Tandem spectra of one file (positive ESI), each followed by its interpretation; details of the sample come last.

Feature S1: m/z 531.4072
105.001: 100 "C3H5O2S+" / 105.023: 9 / 106.006: 13 / 106.030: 8 / 117.068: 7 / 123.012: 13 / 149.099: 10 "C7H17OS+" / 177.020: 8 / 345.209: 8 "C18H33O4S+" / 363.181: 11 / 363.223: 8 / 365.105: 11 / 487.337: 10 / 531.403: 10 "precursor"
C30H59O5S+; most likely C30H58O5S as [M+H]+. No structure assigned. Likely class: Carboxylic acids and derivatives. Confidence 0.81. Elutes at 10.0 min.
Candidates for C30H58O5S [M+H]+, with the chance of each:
0.30 Didodecyl 3,3'-sulphinylbispropionate, CCCCCCCCCCCCOC(=O)CC[S+]([O-])CCC(=O)OCCCCCCCCCCCC
0.05 CCCCCCCCCCCCOC(=O)CCSCC(O)C(=O)OCCCCCCCCCCCC
0.65 not listed

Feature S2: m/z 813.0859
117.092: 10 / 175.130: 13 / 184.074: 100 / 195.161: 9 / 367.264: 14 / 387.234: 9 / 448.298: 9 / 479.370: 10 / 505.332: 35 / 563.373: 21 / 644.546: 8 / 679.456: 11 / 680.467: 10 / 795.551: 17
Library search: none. Formula: undetermined. Low-mass fragments fit 117.092 C6H13O2+. Elutes at 9.8 min.

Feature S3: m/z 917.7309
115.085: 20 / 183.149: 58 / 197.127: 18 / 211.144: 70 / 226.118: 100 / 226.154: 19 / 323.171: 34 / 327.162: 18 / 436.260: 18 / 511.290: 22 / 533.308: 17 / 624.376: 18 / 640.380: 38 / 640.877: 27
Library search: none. Formula: undetermined. Elutes at 5.1 min.

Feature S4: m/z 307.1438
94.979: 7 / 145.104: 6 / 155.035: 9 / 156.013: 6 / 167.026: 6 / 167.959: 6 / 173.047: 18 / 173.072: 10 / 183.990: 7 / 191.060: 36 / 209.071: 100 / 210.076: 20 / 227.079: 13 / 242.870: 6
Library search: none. Tentative formulas, best first: C19H19N2O2+ (36% of fragment height). Elutes at 3.8 min.

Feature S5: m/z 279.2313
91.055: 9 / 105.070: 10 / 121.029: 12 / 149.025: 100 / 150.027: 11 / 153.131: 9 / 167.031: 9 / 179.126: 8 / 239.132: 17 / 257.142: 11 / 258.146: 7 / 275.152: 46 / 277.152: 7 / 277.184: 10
Ion formula probably C18H31O2+. Some main peaks are unassigned, so the spectrum may be mixed. Elutes at 7.0 min.

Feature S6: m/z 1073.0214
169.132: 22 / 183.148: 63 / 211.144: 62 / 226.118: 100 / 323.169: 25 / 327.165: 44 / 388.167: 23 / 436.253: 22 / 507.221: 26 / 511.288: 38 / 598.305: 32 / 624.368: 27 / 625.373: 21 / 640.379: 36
Ion formula probably C69H134NO6+. Some main peaks are unassigned, so the spectrum may be mixed. Elutes at 5.1 min.

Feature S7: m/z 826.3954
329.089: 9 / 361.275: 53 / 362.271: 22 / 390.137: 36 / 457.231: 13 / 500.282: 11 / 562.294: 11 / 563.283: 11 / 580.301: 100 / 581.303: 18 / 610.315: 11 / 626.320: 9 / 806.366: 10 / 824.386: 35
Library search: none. Formula: undetermined. Elutes at 6.0 min.

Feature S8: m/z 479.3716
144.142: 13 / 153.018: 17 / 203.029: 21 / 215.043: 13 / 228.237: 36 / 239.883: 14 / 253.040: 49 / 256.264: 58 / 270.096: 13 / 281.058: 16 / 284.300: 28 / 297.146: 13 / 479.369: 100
Ion formula probably C27H52NaO5+. Another ion of the same compound would help confirm this. Some main peaks are unassigned, so the spectrum may be mixed. Elutes at 9.8 min.

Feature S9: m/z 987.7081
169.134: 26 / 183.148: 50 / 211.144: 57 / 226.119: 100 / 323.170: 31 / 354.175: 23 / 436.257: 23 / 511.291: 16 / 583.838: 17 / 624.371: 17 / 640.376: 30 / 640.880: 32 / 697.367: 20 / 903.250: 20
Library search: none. Formula: undetermined. Low-mass fragments fit 169.134 C9H17N2O+. Elutes at 5.1 min.

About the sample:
Organism or sample type: Homo sapiens
MS platform: maXis
Material: breast milk
Extract: methanol-water (4:1)
Clinical group: healthy
Method: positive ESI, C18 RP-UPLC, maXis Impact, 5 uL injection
Tags: breast milk, GNPS, SEED CMI
Repository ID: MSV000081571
